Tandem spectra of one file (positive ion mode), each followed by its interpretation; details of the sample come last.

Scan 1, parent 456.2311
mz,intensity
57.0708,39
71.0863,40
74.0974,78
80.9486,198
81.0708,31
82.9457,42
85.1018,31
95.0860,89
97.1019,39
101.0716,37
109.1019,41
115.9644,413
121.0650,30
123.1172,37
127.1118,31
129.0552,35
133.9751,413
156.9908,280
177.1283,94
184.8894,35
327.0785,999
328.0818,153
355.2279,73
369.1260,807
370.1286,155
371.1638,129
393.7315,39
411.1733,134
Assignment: Mass differences fit C2H7N to 411.1733. Fragments with one fitting formula: 95.0860 C7H11+, 74.0974 C4H12N+. Elutes at 327 s.

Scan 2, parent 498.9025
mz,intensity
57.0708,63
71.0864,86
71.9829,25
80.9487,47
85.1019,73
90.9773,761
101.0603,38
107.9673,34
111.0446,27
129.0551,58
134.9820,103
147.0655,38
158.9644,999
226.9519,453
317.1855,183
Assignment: Reads as salt cluster ion (C7H3O10F6Na6+). (p = 0.96). Elutes at 619 s.

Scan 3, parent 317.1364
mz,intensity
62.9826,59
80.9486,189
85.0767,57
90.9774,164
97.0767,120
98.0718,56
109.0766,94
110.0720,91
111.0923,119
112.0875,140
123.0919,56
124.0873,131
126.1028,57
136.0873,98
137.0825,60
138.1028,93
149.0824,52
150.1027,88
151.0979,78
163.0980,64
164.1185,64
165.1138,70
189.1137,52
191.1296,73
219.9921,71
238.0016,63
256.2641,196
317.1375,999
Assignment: Fragments with one fitting formula: 164.1185 C9H14N3+, 150.1027 C8H12N3+, 138.1028 C7H12N3+, 136.0873 C7H10N3+, 126.1028 C6H12N3+, 124.0873 C6H10N3+, 123.0919 C7H11N2+, 112.0875 C5H10N3+, 111.0923 C6H11N2+, 110.0720 C5H8N3+, 109.0766 C6H9N2+, 98.0718 C4H8N3+, 97.0767 C5H9N2+, 85.0767 C4H9N2+. Commonly read as 110.0720 (histidine immonium), though other structures fit. Elutes at 610 s.

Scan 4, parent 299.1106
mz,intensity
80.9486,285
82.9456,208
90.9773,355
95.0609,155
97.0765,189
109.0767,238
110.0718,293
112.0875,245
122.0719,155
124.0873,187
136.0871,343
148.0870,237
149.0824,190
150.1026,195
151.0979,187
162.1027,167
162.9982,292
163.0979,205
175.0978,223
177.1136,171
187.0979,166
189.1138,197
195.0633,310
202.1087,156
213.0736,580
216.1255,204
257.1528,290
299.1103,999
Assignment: Fragments with one fitting formula: 162.1027 C9H12N3+, 148.0870 C8H10N3+, 136.0871 C7H10N3+, 124.0873 C6H10N3+, 122.0719 C6H8N3+, 112.0875 C5H10N3+, 110.0718 C5H8N3+, 109.0767 C6H9N2+, 97.0765 C5H9N2+, 95.0609 C5H7N2+. Commonly read as 110.0718 (histidine immonium), though other structures fit. Elutes at 636 s.

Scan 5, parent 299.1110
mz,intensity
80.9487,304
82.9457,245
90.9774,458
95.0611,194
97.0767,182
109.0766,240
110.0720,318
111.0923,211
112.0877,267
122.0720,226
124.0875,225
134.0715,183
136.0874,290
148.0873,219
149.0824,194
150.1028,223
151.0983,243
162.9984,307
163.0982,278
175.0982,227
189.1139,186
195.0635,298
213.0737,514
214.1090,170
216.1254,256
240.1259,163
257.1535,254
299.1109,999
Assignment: Likely formula C12H20O7 ([M+Na]+, ion C12H20NaO7+). Elutes at 558 s.

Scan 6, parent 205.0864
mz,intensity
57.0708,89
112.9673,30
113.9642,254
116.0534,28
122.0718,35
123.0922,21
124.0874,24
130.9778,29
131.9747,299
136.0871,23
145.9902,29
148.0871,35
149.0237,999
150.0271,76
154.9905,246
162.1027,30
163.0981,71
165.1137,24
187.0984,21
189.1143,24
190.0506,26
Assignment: Tentatively Monobutyl phthalate, CCCCOC(=O)c1ccccc1C(=O)O or a related isomer (C12H14O4, [M+H-H2O]+). (p = 0.63). Elutes at 371 s.
Peak assignments: 149.0237 = C8H5O3+; 57.0708 = C4H9+
Chance of each structure for C12H14O4 [M+H-H2O]+: 0.33 Monobutyl phthalate, CCCCOC(=O)c1ccccc1C(=O)O; 0.67 other

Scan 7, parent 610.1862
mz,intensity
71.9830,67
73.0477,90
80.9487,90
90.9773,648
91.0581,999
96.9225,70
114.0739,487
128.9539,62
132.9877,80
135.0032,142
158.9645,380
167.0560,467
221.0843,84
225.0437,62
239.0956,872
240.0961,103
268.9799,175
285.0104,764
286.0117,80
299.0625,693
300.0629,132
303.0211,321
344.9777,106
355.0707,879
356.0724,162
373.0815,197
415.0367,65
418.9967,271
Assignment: Likely siloxane background ion. (p = 0.95). Elutes at 526 s.

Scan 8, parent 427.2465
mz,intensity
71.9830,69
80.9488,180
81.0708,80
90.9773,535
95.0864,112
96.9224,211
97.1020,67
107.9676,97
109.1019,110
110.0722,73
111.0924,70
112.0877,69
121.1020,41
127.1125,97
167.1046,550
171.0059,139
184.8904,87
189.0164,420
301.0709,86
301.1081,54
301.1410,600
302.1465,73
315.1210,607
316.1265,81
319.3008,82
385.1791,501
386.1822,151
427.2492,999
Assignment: Tentative composition C24H36NaO5+. Elutes at 512 s.

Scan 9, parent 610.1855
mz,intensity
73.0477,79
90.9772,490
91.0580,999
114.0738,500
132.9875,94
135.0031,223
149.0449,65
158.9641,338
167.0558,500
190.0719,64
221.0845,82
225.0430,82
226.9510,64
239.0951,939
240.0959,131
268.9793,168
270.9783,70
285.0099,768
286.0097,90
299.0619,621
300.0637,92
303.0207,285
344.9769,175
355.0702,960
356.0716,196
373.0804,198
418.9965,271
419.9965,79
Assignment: Likely siloxane background ion. (p = 0.95). Elutes at 616 s.

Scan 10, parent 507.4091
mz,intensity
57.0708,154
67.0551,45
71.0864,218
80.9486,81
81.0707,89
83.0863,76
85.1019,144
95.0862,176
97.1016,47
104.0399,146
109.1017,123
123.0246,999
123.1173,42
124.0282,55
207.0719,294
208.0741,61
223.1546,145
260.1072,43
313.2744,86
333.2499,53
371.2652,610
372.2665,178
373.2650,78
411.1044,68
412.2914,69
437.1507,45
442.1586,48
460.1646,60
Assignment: Fragments with one fitting formula: 109.1017 C8H13+, 95.0862 C7H11+, 85.1019 C6H13+, 83.0863 C6H11+, 81.0707 C6H9+, 71.0864 C5H11+, 57.0708 C4H9+. Elutes at 355 s.

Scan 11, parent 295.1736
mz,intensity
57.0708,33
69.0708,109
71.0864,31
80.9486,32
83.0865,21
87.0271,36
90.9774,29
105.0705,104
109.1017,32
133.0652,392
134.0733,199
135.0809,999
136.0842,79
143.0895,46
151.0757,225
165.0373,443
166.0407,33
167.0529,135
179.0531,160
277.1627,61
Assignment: Tentative composition C17H27O2S+. (p = 0.79). Elutes at 424 s.
Peak assignments: 277.1627 = C17H25OS+; 179.0531 = C10H11OS+; 167.0529 = C9H11OS+; 165.0373 = C9H9OS+; 151.0757 = C9H11O2+; 143.0895 = C8H15S+; 135.0809 = C9H11O+; 134.0733 = C9H10O+•; 133.0652 = C9H9O+; 105.0705 = C8H9+; 69.0708 = C5H9+

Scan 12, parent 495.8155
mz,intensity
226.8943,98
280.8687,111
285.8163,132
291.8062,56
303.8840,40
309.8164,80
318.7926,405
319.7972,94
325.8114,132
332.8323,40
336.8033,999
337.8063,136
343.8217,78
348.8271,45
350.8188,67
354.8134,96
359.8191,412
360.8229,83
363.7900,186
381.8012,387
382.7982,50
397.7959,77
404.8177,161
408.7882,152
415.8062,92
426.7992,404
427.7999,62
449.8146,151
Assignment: Likely inorganic or metal-containing ion. (p = 0.80). Elutes at 524 s.

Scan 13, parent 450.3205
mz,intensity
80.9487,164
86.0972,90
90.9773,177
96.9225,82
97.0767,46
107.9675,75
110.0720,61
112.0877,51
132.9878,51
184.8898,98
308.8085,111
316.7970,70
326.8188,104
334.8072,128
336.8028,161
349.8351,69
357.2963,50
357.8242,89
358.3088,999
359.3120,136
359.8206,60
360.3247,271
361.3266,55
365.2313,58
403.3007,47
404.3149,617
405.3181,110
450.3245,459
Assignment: Mass differences fit CH2O2 to 404.3149. Fragments with one fitting formula: 112.0877 C5H10N3+, 110.0720 C5H8N3+, 86.0972 C5H12N+. Elutes at 492 s.

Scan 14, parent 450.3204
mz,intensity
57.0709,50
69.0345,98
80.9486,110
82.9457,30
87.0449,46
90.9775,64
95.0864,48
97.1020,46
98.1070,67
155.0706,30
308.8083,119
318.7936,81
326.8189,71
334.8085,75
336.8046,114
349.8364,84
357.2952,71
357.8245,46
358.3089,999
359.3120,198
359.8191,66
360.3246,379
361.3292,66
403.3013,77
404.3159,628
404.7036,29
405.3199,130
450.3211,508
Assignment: Mass differences fit CH2O2 to 404.3159. Fragments with one fitting formula: 69.0345 C4H5O+. Elutes at 413 s.

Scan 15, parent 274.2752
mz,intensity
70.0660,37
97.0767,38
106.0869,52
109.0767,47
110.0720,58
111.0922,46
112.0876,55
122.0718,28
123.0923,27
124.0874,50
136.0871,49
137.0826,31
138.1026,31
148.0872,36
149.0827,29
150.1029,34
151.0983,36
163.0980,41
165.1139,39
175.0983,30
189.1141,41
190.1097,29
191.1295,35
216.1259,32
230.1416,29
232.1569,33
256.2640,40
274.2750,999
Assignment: Tentative composition C16H36NO2+. Elutes at 434 s.

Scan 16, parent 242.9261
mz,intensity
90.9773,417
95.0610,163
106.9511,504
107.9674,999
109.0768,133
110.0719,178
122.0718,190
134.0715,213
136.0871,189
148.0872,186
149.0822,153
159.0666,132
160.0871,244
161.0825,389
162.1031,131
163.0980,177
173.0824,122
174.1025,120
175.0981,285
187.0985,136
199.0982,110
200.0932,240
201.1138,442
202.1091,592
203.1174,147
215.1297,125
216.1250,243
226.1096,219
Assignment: Not annotated. Elutes at 572 s.

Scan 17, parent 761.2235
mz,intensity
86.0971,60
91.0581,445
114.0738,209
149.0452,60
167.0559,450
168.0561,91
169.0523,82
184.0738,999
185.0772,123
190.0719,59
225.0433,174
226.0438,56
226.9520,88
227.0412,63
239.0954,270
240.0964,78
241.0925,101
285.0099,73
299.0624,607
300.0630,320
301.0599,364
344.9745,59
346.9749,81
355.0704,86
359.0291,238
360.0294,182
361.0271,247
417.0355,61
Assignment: Fragments with one fitting formula: 168.0561 C10H6N3+, 86.0971 C5H12N+. Elutes at 662 s.

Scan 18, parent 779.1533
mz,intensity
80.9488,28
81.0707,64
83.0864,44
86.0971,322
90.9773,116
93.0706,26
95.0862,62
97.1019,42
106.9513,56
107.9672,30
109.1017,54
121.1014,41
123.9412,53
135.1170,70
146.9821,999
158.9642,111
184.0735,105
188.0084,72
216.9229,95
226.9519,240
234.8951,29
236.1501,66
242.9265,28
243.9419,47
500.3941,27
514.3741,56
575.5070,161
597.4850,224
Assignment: Fragments with one fitting formula: 135.1170 C10H15+, 109.1017 C8H13+, 95.0862 C7H11+, 86.0971 C5H12N+, 81.0707 C6H9+. Elutes at 666 s.

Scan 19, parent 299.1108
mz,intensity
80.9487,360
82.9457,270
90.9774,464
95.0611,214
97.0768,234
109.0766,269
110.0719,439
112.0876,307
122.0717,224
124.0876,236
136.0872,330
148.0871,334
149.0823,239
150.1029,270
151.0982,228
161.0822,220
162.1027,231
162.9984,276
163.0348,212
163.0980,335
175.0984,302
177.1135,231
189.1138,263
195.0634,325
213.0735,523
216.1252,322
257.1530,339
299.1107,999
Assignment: Tentative composition C12H20NaO7+. The call may need more than this one scan. Elutes at 729 s.

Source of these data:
Organism: Mus musculus
MS platform: Q Exactive Plus
Study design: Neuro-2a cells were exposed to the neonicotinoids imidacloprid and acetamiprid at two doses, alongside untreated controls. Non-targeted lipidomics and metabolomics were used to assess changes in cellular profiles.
Sample: treatment: imidacloprid; strain: Neuro-2a; material: cells
Project: Integrated non-targeted lipidomics and metabolomics analyses for fluctuations of neonicotinoids imidacloprid and acetamiprid on Neuro-2a cells
Keywords: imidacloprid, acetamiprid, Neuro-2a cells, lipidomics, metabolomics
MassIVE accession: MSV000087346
